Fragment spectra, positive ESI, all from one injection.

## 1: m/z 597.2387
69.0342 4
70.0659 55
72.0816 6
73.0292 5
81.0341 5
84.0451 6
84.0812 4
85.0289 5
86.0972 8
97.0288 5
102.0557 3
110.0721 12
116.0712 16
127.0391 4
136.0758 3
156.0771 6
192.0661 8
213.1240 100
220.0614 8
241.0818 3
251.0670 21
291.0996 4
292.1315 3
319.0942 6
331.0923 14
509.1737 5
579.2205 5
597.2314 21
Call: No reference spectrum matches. No confident formula. Fragments with one fitting formula: 156.0771 C6H10N3O2+, 116.0712 C5H10NO2+, 110.0721 C5H8N3+, 97.0288 C5H5O2+, 86.0972 C5H12N+, 85.0289 C4H5O2+, 84.0451 C4H6NO+, 81.0341 C5H5O+, 72.0816 C4H10N+, 70.0659 C4H8N+. Commonly read as 70.0659 (proline immonium), though other structures fit. RT 6.1 min.

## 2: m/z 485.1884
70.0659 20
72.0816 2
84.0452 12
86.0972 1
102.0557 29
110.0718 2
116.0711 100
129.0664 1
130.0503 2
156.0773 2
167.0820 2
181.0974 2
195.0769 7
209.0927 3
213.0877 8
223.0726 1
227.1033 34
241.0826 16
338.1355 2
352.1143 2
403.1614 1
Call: Best ion formula, uncertain: C20H29N4O10+. Estimated probability 0.89. RT 6.1 min.
Peaks: 70.0659 = C4H8N+ | 84.0452 = C4H6NO+ | 102.0557 = C4H8NO2+ | 116.0711 = C5H10NO2+ | 195.0769 = C9H11N2O3+ | 213.0877 = C9H13N2O4+ | 227.1033 = C10H15N2O4+ | 241.0826 = C10H13N2O5+

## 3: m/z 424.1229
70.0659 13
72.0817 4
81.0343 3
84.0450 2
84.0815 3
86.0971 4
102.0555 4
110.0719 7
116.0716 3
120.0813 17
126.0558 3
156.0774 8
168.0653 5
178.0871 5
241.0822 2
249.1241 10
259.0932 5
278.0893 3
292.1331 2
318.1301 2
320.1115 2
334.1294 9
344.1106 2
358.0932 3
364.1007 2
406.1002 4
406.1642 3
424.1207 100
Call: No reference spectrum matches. Ranked ion formulas (unconfirmed): C13H23N5O9P+ (score 0.09, explains 92%). Fragments with one fitting formula: 156.0774 C6H10N3O2+, 126.0558 C6H8NO2+, 120.0813 C8H10N+, 116.0716 C5H10NO2+, 110.0719 C5H8N3+, 102.0555 C4H8NO2+, 86.0971 C5H12N+, 84.0815 C5H10N+, 84.0450 C4H6NO+, 81.0343 C5H5O+, 72.0817 C4H10N+, 70.0659 C4H8N+. Commonly read as 120.0813 (phenylalanine immonium), 110.0719 (histidine immonium), 86.0971 (leucine or isoleucine immonium), though other structures fit. RT 6.1 min.

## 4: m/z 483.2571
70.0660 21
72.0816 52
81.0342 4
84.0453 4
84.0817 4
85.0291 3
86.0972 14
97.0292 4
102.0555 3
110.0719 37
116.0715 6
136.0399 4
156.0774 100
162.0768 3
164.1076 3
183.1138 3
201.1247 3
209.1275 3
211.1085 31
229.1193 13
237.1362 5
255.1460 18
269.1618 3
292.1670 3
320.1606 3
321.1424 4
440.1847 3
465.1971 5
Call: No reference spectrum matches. No confident formula. Fragments with one fitting formula: 156.0774 C6H10N3O2+, 116.0715 C5H10NO2+, 110.0719 C5H8N3+, 86.0972 C5H12N+, 72.0816 C4H10N+, 70.0660 C4H8N+. Commonly read as 110.0719 (histidine immonium), 70.0660 (proline immonium), though other structures fit. RT 6.1 min.

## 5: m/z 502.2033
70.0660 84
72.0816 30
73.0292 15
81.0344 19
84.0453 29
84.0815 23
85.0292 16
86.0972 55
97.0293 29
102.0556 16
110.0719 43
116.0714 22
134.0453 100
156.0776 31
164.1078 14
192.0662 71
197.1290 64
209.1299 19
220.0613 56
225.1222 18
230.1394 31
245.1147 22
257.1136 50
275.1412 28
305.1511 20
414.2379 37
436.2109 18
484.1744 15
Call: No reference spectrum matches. Ranked ion formulas (unconfirmed): C21H32N3O11+ (score 0.19, explains 95%). Fragments with one fitting formula: 164.1078 C10H14NO+, 156.0776 C6H10N3O2+, 116.0714 C5H10NO2+, 110.0719 C5H8N3+, 102.0556 C4H8NO2+, 97.0293 C5H5O2+, 86.0972 C5H12N+, 85.0292 C4H5O2+, 84.0815 C5H10N+, 84.0453 C4H6NO+, 81.0344 C5H5O+, 73.0292 C3H5O2+, 72.0816 C4H10N+, 70.0660 C4H8N+. Commonly read as 110.0719 (histidine immonium), 86.0972 (leucine or isoleucine immonium), 84.0815 (lysine or pipecolate immonium), though other structures fit. RT 6.1 min.

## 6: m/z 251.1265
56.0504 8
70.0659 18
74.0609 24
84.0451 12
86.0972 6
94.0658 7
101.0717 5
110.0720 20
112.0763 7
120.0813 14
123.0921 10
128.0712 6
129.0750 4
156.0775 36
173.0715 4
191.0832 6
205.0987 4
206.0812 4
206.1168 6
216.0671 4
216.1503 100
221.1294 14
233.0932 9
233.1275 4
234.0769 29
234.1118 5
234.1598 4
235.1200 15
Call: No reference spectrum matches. No confident formula. Fragments with one fitting formula: 156.0775 C6H10N3O2+, 128.0712 C6H10NO2+, 123.0921 C7H11N2+, 120.0813 C8H10N+, 112.0763 C6H10NO+, 110.0720 C5H8N3+, 101.0717 C4H9N2O+, 94.0658 C6H8N+, 86.0972 C5H12N+, 84.0451 C4H6NO+, 74.0609 C3H8NO+, 70.0659 C4H8N+. Commonly read as 110.0720 (histidine immonium), 70.0659 (proline immonium), though other structures fit. RT 6.1 min.

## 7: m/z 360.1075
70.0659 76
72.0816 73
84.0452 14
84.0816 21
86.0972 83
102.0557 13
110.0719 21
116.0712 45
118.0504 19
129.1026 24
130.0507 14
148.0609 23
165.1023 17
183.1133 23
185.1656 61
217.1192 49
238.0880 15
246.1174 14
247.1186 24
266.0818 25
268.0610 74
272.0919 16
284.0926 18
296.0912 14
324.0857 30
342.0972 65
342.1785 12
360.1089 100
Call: Best ion formula, uncertain: C18H18NO7+. This ion alone may not settle the call. RT 6.2 min.

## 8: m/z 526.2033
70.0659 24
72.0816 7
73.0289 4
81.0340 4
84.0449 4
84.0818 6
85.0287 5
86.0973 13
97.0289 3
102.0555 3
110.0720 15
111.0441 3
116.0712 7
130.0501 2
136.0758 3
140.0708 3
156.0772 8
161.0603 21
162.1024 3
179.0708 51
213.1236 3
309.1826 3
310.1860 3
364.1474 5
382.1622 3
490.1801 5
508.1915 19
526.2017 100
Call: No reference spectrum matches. Ranked ion formulas (unconfirmed): C23H32N3O11+ (score 0.81, explains 85%). Top candidate: [M+H]+ of C23H31N3O11. Under C23H32N3O11+: fragments: 382.1622 C17H24N3O7+, 309.1826 C16H25N2O4+, 213.1236 C10H17N2O3+, 179.0708 C10H11O3+, 162.1024 C9H12N3+, 161.0603 C10H9O2+, 156.0772 C6H10N3O2+, 140.0708 C7H10NO2+, 136.0758 C8H10NO+, 130.0501 C5H8NO3+, 116.0712 C5H10NO2+, 111.0441 C6H7O2+, 110.0720 C5H8N3+, 102.0555 C4H8NO2+, 97.0289 C5H5O2+, 86.0973 C5H12N+, 85.0287 C4H5O2+, 84.0818 C5H10N+, 84.0449 C4H6NO+, 81.0340 C5H5O+, 73.0289 C3H5O2+, 72.0816 C4H10N+, 70.0659 C4H8N+. RT 6.1 min.

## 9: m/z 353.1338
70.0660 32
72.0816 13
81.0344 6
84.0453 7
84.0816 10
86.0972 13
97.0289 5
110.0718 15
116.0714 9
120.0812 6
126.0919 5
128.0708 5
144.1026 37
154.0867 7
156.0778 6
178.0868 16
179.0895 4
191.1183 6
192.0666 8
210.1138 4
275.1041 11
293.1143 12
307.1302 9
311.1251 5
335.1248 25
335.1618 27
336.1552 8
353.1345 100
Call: Best ion formula, uncertain: C16H21N2O7+. A better scan would help confirm this. Estimated probability 0.79. RT 6.1 min.
Peaks: 70.0660 = C4H8N+ | 72.0816 = C4H10N+ | 81.0344 = C5H5O+ | 84.0453 = C4H6NO+ | 84.0816 = C5H10N+ | 86.0972 = C5H12N+ | 97.0289 = C5H5O2+ | 116.0714 = C5H10NO2+ | 120.0812 = C8H10N+ | 126.0919 = C7H12NO+ | 128.0708 = C6H10NO2+ | 144.1026 = C7H14NO2+ | 154.0867 = C8H12NO2+ | 178.0868 = C10H12NO2+ | 191.1183 = C11H15N2O+ | 192.0666 = C10H10NO3+ | 210.1138 = C11H16NO3+ | 275.1041 = C14H15N2O4+ (loss of C2H6O3) | 293.1143 = C14H17N2O5+ (loss of C2H4O2) | 307.1302 = C15H19N2O5+ (loss of CH2O2) | 311.1251 = C14H19N2O6+ (loss of C2H2O) | 335.1248 = C16H19N2O6+ (loss of H2O) | 353.1345 = precursor

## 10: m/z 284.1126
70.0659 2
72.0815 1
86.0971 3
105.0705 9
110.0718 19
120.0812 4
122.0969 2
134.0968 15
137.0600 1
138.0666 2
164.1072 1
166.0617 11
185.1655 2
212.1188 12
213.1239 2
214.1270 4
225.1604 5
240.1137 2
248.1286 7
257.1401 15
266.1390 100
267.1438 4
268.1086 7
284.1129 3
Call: Best ion formula, uncertain: C13H18NO6+. This ion alone may not settle the call. Much of the strong signal is not assigned to this ion. RT 6.1 min.

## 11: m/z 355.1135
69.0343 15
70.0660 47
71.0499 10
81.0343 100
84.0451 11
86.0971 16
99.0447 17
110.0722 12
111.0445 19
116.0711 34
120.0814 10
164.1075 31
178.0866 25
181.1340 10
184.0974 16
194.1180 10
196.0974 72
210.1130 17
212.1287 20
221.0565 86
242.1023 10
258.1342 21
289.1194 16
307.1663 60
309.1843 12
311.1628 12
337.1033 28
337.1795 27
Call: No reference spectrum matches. Ranked ion formulas (unconfirmed): C15H19N2O8+ (score 0.86, explains 81%). Top candidate: [M+H]+ of C15H18N2O8. Under C15H19N2O8+: fragment formulas: 337.1033 C15H17N2O7+, 221.0565 C10H9N2O4+, 210.1130 C11H16NO3+, 196.0974 C10H14NO3+, 194.1180 C11H16NO2+, 184.0974 C9H14NO3+, 178.0866 C10H12NO2+, 164.1075 C10H14NO+, 120.0814 C8H10N+, 116.0711 C5H10NO2+, 111.0445 C6H7O2+, 99.0447 C5H7O2+, 86.0971 C5H12N+, 84.0451 C4H6NO+, 81.0343 C5H5O+, 71.0499 C4H7O+, 70.0660 C4H8N+, 69.0343 C4H5O+. RT 6.1 min.

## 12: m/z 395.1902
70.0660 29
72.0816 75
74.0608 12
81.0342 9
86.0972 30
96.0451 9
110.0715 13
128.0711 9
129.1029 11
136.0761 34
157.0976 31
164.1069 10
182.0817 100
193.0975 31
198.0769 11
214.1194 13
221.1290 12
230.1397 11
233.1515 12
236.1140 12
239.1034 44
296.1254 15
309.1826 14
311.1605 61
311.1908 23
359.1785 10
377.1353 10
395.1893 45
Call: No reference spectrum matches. No confident formula. Fragments with one fitting formula: 157.0976 C7H13N2O2+, 136.0761 C8H10NO+, 129.1029 C6H13N2O+, 128.0711 C6H10NO2+, 110.0715 C5H8N3+, 96.0451 C5H6NO+, 86.0972 C5H12N+, 81.0342 C5H5O+, 74.0608 C3H8NO+, 72.0816 C4H10N+, 70.0660 C4H8N+. Commonly read as 136.0761 (tyrosine immonium), 86.0972 (leucine or isoleucine immonium), 70.0660 (proline immonium), though other structures fit. RT 6.1 min.

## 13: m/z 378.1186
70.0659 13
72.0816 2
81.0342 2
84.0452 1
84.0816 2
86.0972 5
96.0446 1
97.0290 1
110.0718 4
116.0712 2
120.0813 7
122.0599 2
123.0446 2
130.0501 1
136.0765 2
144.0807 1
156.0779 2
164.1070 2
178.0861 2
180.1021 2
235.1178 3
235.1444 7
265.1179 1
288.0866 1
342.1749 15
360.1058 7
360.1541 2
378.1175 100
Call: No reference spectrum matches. No confident formula. Fragments with one fitting formula: 156.0779 C6H10N3O2+, 136.0765 C8H10NO+, 130.0501 C5H8NO3+, 123.0446 C7H7O2+, 120.0813 C8H10N+, 116.0712 C5H10NO2+, 110.0718 C5H8N3+, 97.0290 C5H5O2+, 96.0446 C5H6NO+, 86.0972 C5H12N+, 84.0816 C5H10N+, 84.0452 C4H6NO+, 81.0342 C5H5O+, 72.0816 C4H10N+, 70.0659 C4H8N+. Commonly read as 120.0813 (phenylalanine immonium), 110.0718 (histidine immonium), 86.0972 (leucine or isoleucine immonium), though other structures fit. RT 6.2 min.

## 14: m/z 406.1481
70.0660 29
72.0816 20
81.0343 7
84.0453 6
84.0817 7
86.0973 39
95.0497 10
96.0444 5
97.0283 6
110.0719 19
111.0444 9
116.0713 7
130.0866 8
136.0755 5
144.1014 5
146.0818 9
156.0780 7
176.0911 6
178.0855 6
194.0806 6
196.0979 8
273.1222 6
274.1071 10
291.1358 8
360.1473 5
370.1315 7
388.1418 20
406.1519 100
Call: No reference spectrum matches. No confident formula. Neutral losses: C5H8O4 to 274.1071. Fragments with one fitting formula: 146.0818 C6H12NO3+, 130.0866 C6H12NO2+, 116.0713 C5H10NO2+, 111.0444 C6H7O2+, 110.0719 C5H8N3+, 95.0497 C6H7O+, 86.0973 C5H12N+, 84.0817 C5H10N+, 84.0453 C4H6NO+, 81.0343 C5H5O+, 72.0816 C4H10N+, 70.0660 C4H8N+. Commonly read as 110.0719 (histidine immonium), 86.0973 (leucine or isoleucine immonium), 84.0817 (lysine or pipecolate immonium), though other structures fit. RT 6.1 min.

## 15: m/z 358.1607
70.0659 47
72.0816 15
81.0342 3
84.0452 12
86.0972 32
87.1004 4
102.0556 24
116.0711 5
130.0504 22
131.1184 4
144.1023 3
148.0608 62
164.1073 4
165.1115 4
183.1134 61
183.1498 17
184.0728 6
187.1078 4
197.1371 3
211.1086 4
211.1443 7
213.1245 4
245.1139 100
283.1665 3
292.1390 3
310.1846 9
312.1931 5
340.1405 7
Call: Best ion formula, uncertain: C15H24N3O7+. The call may need more than this one scan. Estimated probability 0.54. RT 6.1 min.
Peaks: 70.0659 = C4H8N+ | 72.0816 = C4H10N+ | 84.0452 = C4H6NO+ | 86.0972 = C5H12N+ | 102.0556 = C4H8NO2+ | 116.0711 = C5H10NO2+ | 130.0504 = C5H8NO3+ | 131.1184 = C6H15N2O+ | 148.0608 = C5H10NO4+ | 183.1134 = C9H15N2O2+ | 183.1498 = C10H19N2O+ | 184.0728 = C7H10N3O3+ | 187.1078 = C8H15N2O3+ | 211.1443 = C11H19N2O2+ | 245.1139 = C10H17N2O5+

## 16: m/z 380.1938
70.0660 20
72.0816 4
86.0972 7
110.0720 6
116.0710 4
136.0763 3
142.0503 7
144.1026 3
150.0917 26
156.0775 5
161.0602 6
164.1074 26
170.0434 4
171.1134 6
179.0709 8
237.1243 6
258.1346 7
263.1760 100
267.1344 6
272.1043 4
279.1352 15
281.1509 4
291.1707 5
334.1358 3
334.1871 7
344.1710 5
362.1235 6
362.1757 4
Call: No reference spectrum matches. No confident formula. Fragments with one fitting formula: 171.1134 C8H15N2O2+, 156.0775 C6H10N3O2+, 150.0917 C9H12NO+, 142.0503 C6H8NO3+, 110.0720 C5H8N3+, 86.0972 C5H12N+, 70.0660 C4H8N+. Commonly read as 70.0660 (proline immonium), though other structures fit. RT 6.1 min.

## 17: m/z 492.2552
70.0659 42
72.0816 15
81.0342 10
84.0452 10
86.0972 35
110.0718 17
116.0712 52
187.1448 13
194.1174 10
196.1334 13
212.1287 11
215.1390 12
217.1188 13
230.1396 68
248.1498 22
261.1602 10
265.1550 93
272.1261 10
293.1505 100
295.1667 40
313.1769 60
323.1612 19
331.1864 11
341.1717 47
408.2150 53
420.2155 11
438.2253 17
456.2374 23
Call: Likely formula C21H37N3O10 ([M+H]+, ion C21H38N3O10+). A better scan would help confirm this. Estimated probability 0.75. RT 6.2 min.
Peaks: 70.0659 = C4H8N+ | 72.0816 = C4H10N+ | 81.0342 = C5H5O+ | 84.0452 = C4H6NO+ | 86.0972 = C5H12N+ | 110.0718 = C5H8N3+ | 116.0712 = C5H10NO2+ | 187.1448 = C9H19N2O2+ | 196.1334 = C11H18NO2+ | 212.1287 = C11H18NO3+ | 217.1188 = C9H17N2O4+ | 230.1396 = C11H20NO4+ | 248.1498 = C11H22NO5+ | 261.1602 = C15H21N2O2+ | 265.1550 = C14H21N2O3+ | 272.1261 = C11H18N3O5+ | 295.1667 = C15H23N2O4+ | 313.1769 = C15H25N2O5+ | 341.1717 = C16H25N2O6+ | 408.2150 = C20H30N3O6+ (loss of CH8O4) | 420.2155 = C21H30N3O6+ (loss of H8O4) | 438.2253 = C21H32N3O7+ (loss of 3 H2O) | 456.2374 = C21H34N3O8+ (loss of 2 H2O)
Ranked candidates for C21H37N3O10 [M+H]+: CC(C)CC(NCC(=O)C(O)C(O)C(O)CO)C(=O)NC(C(=O)N1CCCC1C(=O)O)C(C)O (in silico), p=0.07 | CCC(C)C(NCC(=O)C(O)C(O)C(O)CO)C(=O)NC(C(=O)N1CCCC1C(=O)O)C(C)O (in silico), p=0.03 | other, p=0.90

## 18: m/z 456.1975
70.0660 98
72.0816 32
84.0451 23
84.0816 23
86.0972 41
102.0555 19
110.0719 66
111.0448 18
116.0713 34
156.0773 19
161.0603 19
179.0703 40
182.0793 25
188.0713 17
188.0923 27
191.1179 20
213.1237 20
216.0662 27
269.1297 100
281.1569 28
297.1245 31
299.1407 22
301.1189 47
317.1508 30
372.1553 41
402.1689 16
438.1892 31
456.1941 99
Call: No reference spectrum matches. No confident formula. Neutral losses: H2O to 438.1892, 3 H2O to 402.1689. Fragments with one fitting formula: 156.0773 C6H10N3O2+, 116.0713 C5H10NO2+, 111.0448 C6H7O2+, 110.0719 C5H8N3+, 102.0555 C4H8NO2+, 86.0972 C5H12N+, 84.0816 C5H10N+, 84.0451 C4H6NO+, 72.0816 C4H10N+, 70.0660 C4H8N+. Commonly read as 110.0719 (histidine immonium), 86.0972 (leucine or isoleucine immonium), 84.0816 (lysine or pipecolate immonium), though other structures fit. RT 6.1 min.

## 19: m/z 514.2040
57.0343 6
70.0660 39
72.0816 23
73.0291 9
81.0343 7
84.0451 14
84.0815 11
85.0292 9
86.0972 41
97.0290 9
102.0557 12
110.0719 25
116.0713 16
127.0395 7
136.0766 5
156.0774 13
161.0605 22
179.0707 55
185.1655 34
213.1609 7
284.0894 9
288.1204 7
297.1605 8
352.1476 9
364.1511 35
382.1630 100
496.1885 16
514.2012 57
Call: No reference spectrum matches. Ranked ion formulas (unconfirmed): C22H32N3O11+ (score 0.10, explains 92%). Neutral losses: C5H8O4 to 382.1630. Fragments with one fitting formula: 156.0774 C6H10N3O2+, 136.0766 C8H10NO+, 127.0395 C6H7O3+, 116.0713 C5H10NO2+, 110.0719 C5H8N3+, 102.0557 C4H8NO2+, 97.0290 C5H5O2+, 86.0972 C5H12N+, 85.0292 C4H5O2+, 84.0815 C5H10N+, 84.0451 C4H6NO+, 81.0343 C5H5O+, 73.0291 C3H5O2+, 72.0816 C4H10N+, 70.0660 C4H8N+, 57.0343 C3H5O+. Commonly read as 110.0719 (histidine immonium), 86.0972 (leucine or isoleucine immonium), 70.0660 (proline immonium), though other structures fit. RT 6.1 min.

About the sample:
Source given for the study: cereal vinegar sediment (food)
MS platform: Q Exactive HF-X
This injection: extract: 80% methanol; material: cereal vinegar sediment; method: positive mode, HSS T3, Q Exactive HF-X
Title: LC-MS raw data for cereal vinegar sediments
Tags: cereal vinegar sediment, LC-MS
Repository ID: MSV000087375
